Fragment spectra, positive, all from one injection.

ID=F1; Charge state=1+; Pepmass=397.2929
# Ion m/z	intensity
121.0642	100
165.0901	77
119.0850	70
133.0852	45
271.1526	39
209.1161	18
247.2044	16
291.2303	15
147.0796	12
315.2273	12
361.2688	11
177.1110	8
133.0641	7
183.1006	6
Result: Tentatively nonoxynol 4, CCCCCCCCCc1ccc(OCCOCCOCCOCCO)cc1 or a related isomer (C23H40O5, [M+H]+). Eluted at 16.2 min.
Fragment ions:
291.2303 = C19H31O2+ loss of C4H10O3
271.1526 = C14H23O5+ loss of C9H18
247.2044 = C17H27O+ loss of C6H14O4
209.1161 = C12H17O3+ loss of C11H24O2
183.1006 = C10H15O3+
165.0901 = C10H13O2+
147.0796 = C10H11O+
133.0641 = C9H9O+
121.0642 = C8H9O+
119.0850 = C9H11+
Structure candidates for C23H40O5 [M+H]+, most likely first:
25% CCCCCCC(C)(C)c1ccc(OCCOCCOCCOCCO)cc1
19% nonoxynol 4, CCCCCCCCCc1ccc(OCCOCCOCCOCCO)cc1
56% not listed

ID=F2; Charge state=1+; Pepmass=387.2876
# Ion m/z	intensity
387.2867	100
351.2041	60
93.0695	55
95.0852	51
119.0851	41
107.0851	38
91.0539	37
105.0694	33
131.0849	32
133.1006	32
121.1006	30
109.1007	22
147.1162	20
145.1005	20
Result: The ion is C25H39O3+. Eluted at 16.2 min.
Fragment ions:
387.2867 = precursor
147.1162 = C11H15+
145.1005 = C11H13+
133.1006 = C10H13+
131.0849 = C10H11+
121.1006 = C9H13+
119.0851 = C9H11+
109.1007 = C8H13+
107.0851 = C8H11+
105.0694 = C8H9+
95.0852 = C7H11+
93.0695 = C7H9+
91.0539 = C7H7+

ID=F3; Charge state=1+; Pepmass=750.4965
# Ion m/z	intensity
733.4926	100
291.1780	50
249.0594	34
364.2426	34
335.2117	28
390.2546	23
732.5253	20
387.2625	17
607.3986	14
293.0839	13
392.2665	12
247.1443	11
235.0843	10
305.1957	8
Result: The ion is C38H72NO13+. Class: Phenol ethers. A better scan would help confirm this. Eluted at 16.3 min.
Fragment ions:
733.4926 = C38H71NO12+•
390.2546 = C27H34O2+•
305.1957 = C15H29O6+
291.1780 = C14H27O6+
249.0594 = C9H13O8+

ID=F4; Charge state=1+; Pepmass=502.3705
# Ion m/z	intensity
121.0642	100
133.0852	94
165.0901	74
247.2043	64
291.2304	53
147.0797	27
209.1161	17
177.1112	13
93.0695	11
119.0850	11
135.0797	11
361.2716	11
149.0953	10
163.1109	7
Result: Tentatively CCCCCCCCCc1ccc(OCCOCCOCCOCCOCCOCCO)cc1 or a related isomer (C27H48O7, [M+NH4]+). Class: Benzene and substituted derivatives. Eluted at 16.3 min.
Fragment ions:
247.2043 = C17H27O+
209.1161 = C12H17O3+
165.0901 = C10H13O2+
163.1109 = C11H15O+
149.0953 = C10H13O+
147.0797 = C10H11O+
135.0797 = C9H11O+
121.0642 = C8H9O+
119.0850 = C9H11+
93.0695 = C7H9+
Structure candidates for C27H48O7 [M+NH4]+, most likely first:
37% CCCCCCCCCc1ccc(OCCOCCOCCOCCOCCOCCO)cc1
29% CCCCCCC(C)(C)c1ccc(OCCOCCOCCOCCOCCOCCO)cc1
4% CCC(C)CCC(CC)c1ccc(OCCOCCOCCOCCOCCOCCO)cc1
30% not listed

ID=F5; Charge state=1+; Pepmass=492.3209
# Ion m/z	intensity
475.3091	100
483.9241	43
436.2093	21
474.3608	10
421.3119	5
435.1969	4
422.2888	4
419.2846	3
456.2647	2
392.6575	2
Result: Ion formula probably C28H47NO4P+. Another ion of the same compound would help confirm this. Some main peaks are unassigned, so the spectrum may be mixed. Eluted at 16.4 min.

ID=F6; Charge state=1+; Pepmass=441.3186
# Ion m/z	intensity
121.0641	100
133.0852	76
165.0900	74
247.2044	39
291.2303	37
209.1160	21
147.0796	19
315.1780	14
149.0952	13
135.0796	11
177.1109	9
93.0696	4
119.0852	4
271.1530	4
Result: Tentatively CCCCCCCCCc1ccc(OCCOCCOCCOCCOCCO)cc1 or a related isomer (C25H44O6, [M+H]+). Class: Phenol ethers. Eluted at 16.4 min.
Fragment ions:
315.1780 = C16H27O6+ loss of C9H18
291.2303 = C19H31O2+ loss of C6H14O4
247.2044 = C17H27O+ loss of C8H18O5
209.1160 = C12H17O3+
165.0900 = C10H13O2+
149.0952 = C10H13O+
147.0796 = C10H11O+
135.0796 = C9H11O+
121.0641 = C8H9O+
119.0852 = C9H11+
93.0696 = C7H9+
Structure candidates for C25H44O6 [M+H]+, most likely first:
11% CCCCCCCCCc1ccc(OCCOCCOCCOCCOCCO)cc1
9% CCCCCCC(C)(C)c1ccc(OCCOCCOCCOCCOCCO)cc1
4% CCC(C)CCC(CC)c1ccc(OCCOCCOCCOCCOCCO)cc1
76% not listed

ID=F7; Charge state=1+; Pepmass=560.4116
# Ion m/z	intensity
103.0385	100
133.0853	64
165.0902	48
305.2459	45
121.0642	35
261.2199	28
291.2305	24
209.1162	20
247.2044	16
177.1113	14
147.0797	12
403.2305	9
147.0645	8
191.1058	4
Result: Ion formula probably C30H58NO8+. Eluted at 16.4 min.
Fragment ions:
403.2305 = C20H35O8+ loss of C10H23N
305.2459 = C20H33O2+
291.2305 = C19H31O2+
261.2199 = C18H29O+
247.2044 = C17H27O+
209.1162 = C12H17O3+
165.0902 = C10H13O2+
147.0797 = C10H11O+
147.0645 = C6H11O4+
121.0642 = C8H9O+
103.0385 = C4H7O3+
Structure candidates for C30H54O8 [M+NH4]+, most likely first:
7% CCCCCCCCCCc1ccc(OCCOCCOCCOCCOCCOCCOCCO)cc1 (in silico)
3% CCCCCCCC(C)(C)c1ccc(OCCOCCOCCOCCOCCOCCOCCO)cc1 (in silico)
90% not listed

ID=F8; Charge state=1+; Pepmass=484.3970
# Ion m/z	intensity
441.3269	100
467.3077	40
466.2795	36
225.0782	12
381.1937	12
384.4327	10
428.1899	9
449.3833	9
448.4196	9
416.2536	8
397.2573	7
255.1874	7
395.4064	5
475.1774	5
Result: Ion formula probably C28H54NO5+. A better scan would help confirm this. Some main peaks are unassigned, so the spectrum may be mixed. Eluted at 16.5 min.

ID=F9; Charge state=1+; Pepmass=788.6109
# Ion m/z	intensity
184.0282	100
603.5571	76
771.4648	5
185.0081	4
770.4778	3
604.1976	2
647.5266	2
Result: Tentatively the lipid PC 36:1 (C44H86NO8P, [M+H]+). A better scan would help confirm this. Eluted at 16.5 min.
Fragment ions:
603.5571 = C39H73NO3+•
184.0282 = C8H9O3P+•

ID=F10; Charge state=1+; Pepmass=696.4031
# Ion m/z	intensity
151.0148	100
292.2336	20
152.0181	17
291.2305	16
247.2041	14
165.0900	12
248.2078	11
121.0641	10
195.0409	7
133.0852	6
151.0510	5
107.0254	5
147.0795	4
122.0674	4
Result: Small ions: 133.0852 C6H13O3+, 121.0641 C8H9O+. Eluted at 16.5 min.

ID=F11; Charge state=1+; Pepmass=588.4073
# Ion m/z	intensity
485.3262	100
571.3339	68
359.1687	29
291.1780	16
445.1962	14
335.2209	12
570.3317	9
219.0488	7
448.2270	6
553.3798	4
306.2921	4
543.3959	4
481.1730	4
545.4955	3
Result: Ion formula probably C31H58NO9+. A better scan would help confirm this. Eluted at 16.6 min.

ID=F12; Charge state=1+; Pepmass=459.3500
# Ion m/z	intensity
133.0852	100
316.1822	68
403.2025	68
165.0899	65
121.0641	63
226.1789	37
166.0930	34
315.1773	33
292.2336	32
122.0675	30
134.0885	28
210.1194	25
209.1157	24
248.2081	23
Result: Small ions: 133.0852 C6H13O3+, 121.0641 C8H9O+. Commonly read as 133.0852 (polyethylene glycol unit), though other structures fit. Eluted at 16.7 min.

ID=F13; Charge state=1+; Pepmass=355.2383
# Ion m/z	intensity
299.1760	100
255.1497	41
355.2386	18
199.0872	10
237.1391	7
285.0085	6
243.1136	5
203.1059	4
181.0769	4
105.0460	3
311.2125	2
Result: Likely calcium adduct ion: CaC18H37NO3+. Eluted at 16.7 min.

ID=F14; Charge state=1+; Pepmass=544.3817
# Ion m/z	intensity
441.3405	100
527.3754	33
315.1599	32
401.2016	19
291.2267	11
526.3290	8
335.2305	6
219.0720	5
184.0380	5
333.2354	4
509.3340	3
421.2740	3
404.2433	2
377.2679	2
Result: Ion formula probably C29H54NO8+. A better scan would help confirm this. Eluted at 16.7 min.

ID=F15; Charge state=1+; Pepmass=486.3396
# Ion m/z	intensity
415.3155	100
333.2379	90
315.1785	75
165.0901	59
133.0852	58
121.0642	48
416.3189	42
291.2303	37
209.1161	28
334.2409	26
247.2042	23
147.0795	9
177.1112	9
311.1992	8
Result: C26H48NO7+; most likely C26H44O7 as [M+NH4]+. No structure assigned. Eluted at 16.8 min.
Fragment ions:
315.1785 = C16H27O6+ loss of C10H21NO
291.2303 = C19H31O2+ loss of C7H17NO5
247.2042 = C17H27O+
209.1161 = C12H17O3+
165.0901 = C10H13O2+
147.0795 = C10H11O+
121.0642 = C8H9O+
Structure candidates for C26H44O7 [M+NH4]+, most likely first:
48% CCCCCCCCCc1ccc(OCCOCCOCCOCCOCCC(=O)O)cc1
52% not listed

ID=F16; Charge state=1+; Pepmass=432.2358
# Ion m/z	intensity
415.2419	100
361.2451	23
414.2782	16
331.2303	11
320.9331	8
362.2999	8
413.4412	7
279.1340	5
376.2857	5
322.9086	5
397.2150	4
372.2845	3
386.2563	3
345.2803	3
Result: Ion formula probably C24H34NO6+. A better scan would help confirm this. Some main peaks are unassigned, so the spectrum may be mixed. Eluted at 16.8 min.

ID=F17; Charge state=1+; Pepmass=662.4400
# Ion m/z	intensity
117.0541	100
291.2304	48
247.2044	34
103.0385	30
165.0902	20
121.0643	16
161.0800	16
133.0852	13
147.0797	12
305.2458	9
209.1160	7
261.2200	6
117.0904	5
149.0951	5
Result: Tentatively CCCCCCCCCc1ccc(OCCOCCOCCOCCOCCOCCOCCOCCOCC(=O)OC)cc1 or a related isomer (C34H60O11, [M+NH4]+). Class: Phenol ethers. Eluted at 16.8 min.
Fragment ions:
305.2458 = C20H33O2+
291.2304 = C19H31O2+
261.2200 = C18H29O+
247.2044 = C17H27O+
209.1160 = C12H17O3+
165.0902 = C10H13O2+
161.0800 = C7H13O4+
149.0951 = C10H13O+
147.0797 = C10H11O+
133.0852 = C6H13O3+
121.0643 = C8H9O+
117.0904 = C6H13O2+
117.0541 = C5H9O3+
103.0385 = C4H7O3+
Structure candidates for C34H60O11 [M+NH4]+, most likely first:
41% CCCCCCCCCc1ccc(OCCOCCOCCOCCOCCOCCOCCOCCOCC(=O)OC)cc1
17% CCCCCCCCCc1ccc(OCCOCCOCCOCCOCCOCCOCCOCCOCCC(=O)O)cc1
42% not listed

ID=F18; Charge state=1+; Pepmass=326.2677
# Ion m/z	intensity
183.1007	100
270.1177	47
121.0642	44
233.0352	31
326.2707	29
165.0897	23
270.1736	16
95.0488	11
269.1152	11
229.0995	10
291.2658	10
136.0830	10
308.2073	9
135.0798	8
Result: Ion formula probably C19H36NO3+. Eluted at 17.0 min.
Fragment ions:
326.2707 = precursor
183.1007 = C10H15O3+ loss of C9H21N
165.0897 = C10H13O2+ loss of C9H23NO
135.0798 = C9H11O+ loss of C10H25NO2
121.0642 = C8H9O+
95.0488 = C6H7O+
Structure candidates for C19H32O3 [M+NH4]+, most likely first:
28% 2-[2-(4-nonylphenoxy)ethoxy]ethanol, CCCCCCCCCc1ccc(OCCOCCO)cc1
72% not listed

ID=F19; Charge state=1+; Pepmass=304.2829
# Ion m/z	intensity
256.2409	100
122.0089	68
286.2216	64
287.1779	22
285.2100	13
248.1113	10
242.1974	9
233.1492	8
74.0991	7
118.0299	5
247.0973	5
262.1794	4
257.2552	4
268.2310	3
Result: The ion is C17H38NO3+. A better scan would help confirm this. Eluted at 17.0 min.

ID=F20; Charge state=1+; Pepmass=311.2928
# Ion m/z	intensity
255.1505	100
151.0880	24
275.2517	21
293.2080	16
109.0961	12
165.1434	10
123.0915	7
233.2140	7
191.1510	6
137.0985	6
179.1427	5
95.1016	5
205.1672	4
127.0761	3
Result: Ion formula probably C20H39O2+. Some main peaks are unassigned, so the spectrum may be mixed. Eluted at 17.1 min.

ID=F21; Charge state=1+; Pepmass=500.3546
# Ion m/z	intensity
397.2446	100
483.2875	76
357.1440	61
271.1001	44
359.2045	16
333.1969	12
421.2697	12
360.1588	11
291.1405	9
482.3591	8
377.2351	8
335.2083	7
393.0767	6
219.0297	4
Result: The ion is C27H50NO7+. A better scan would help confirm this. Some main peaks are unassigned, so the spectrum may be mixed. Eluted at 17.2 min.

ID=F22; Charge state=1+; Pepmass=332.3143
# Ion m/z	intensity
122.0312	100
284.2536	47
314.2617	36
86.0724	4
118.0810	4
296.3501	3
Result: The ion is C19H42NO3+. A better scan would help confirm this. Some main peaks are unassigned, so the spectrum may be mixed. Eluted at 17.2 min.

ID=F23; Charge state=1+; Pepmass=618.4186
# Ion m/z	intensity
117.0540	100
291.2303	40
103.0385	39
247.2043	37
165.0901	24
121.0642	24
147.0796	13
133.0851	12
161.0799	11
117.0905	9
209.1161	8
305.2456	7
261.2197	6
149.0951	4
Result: Tentatively CCCCCCCCCc1ccc(OCCOCCOCCOCCOCCOCCOCCOCC(=O)OC)cc1 or a related isomer (C32H56O10, [M+NH4]+). Eluted at 17.2 min.
Fragment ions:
305.2456 = C20H33O2+
291.2303 = C19H31O2+
261.2197 = C18H29O+
247.2043 = C17H27O+
209.1161 = C12H17O3+
165.0901 = C10H13O2+
161.0799 = C7H13O4+
149.0951 = C10H13O+
147.0796 = C10H11O+
133.0851 = C6H13O3+
121.0642 = C8H9O+
117.0905 = C6H13O2+
117.0540 = C5H9O3+
103.0385 = C4H7O3+
Structure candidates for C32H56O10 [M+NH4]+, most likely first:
35% CCCCCCCCCc1ccc(OCCOCCOCCOCCOCCOCCOCCOCC(=O)OC)cc1
23% CCCCCCCCCc1ccc(OCCOCCOCCOCCOCCOCCOCCOCCC(=O)O)cc1
42% not listed

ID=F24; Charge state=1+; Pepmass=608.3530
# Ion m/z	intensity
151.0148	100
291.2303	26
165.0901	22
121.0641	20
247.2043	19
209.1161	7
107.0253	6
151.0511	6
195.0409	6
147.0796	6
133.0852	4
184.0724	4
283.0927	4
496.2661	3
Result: Candidate ion formulas, none certain: C29H55NO10P+ (100% of fragment height). The first would be C29H54NO10P as [M+H]+. Assuming C29H55NO10P+: main product ions: 291.2303 C19H31O2+, 247.2043 C17H27O+, 209.1161 C12H17O3+, 195.0409 C6H12O5P+, 184.0724 C5H15NO4P+, 165.0901 C10H13O2+, 151.0511 C5H12O3P+, 151.0148 C4H8O4P+, 147.0796 C10H11O+, 133.0852 C6H13O3+, 121.0641 C8H9O+. Eluted at 17.3 min.

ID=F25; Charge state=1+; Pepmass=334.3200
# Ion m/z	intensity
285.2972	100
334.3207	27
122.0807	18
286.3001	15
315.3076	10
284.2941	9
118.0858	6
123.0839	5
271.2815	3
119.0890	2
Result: Small ions: 122.0807 C4H12NO3+, 118.0858 C5H12NO2+. Eluted at 17.3 min.

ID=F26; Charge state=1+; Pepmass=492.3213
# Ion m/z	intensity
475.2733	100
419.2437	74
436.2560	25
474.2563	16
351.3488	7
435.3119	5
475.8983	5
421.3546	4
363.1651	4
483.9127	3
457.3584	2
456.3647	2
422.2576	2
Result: Ion formula probably C28H47NO4P+. Another ion of the same compound would help confirm this. Some main peaks are unassigned, so the spectrum may be mixed. Eluted at 17.5 min.

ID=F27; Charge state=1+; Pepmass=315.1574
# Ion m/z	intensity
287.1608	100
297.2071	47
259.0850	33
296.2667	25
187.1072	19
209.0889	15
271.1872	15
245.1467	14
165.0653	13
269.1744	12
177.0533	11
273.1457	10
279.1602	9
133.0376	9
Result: Ion formula probably C19H23O4+. Eluted at 17.6 min.

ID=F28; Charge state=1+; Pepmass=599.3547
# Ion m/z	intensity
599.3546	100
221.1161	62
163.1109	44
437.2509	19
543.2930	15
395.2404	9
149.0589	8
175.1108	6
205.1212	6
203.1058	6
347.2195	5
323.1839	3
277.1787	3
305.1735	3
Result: Precursor loses C4H8 to 543.2930. Candidate ion formulas, none certain: C35H51O8+ (100% of fragment height). The first would be C35H50O8 as [M+H]+. Assuming C35H51O8+: assigned ions: 543.2930 C31H43O8+, 437.2509 C24H37O7+, 395.2404 C22H35O6+, 347.2195 C21H31O4+, 323.1839 C18H27O5+, 305.1735 C18H25O4+, 277.1787 C17H25O3+, 221.1161 C13H17O3+, 205.1212 C13H17O2+, 203.1058 C13H15O2+, 175.1108 C12H15O+, 163.1109 C11H15O+, 149.0589 C9H9O2+. Eluted at 17.6 min.

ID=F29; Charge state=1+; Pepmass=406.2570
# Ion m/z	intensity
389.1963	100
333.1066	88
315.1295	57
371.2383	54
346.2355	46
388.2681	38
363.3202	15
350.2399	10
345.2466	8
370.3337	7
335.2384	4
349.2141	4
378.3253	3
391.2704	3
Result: Ion formula probably C23H36NO5+. A better scan would help confirm this. Some main peaks are unassigned, so the spectrum may be mixed. Eluted at 17.7 min.

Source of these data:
Species: Homo sapiens
MS platform: LTQ Orbitrap Velos
Preparation in this study: Lipids extracted from infected cells; LC-MS on LTQ Orbitrap Velos in positive ionization mode.
Study design: Lipidomics of human 2B4 cells mock-infected or infected with icSARS-CoV or the icSARS-CoV delta ORF6 mutant at MOI 5. Cells were harvested over a time course from 0 to 72 h post-infection, with replicates per group.
Time: 36 h post-infection
Strain: 2B4
Material: cells
Treatment: icSARS-CoV infection
Method: lipidomics, positive ionization, LTQ Orbitrap Velos
Dose: MOI 5
Data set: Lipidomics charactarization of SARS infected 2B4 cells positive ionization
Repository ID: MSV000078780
